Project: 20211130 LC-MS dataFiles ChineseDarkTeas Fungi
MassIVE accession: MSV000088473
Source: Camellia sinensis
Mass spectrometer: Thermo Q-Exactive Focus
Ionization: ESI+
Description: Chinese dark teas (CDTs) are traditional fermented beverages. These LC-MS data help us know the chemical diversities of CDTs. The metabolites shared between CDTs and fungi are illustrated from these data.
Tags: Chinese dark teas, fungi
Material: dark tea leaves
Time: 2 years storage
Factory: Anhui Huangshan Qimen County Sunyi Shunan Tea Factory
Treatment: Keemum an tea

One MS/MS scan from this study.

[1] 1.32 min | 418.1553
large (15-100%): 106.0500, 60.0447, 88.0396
Small ions: 106.0500 C3H8NO3+, 88.0396 C3H6NO2+, 60.0447 C2H6NO+. Ranked ion formulas (unconfirmed): C14H28NO13+, score 0.75.
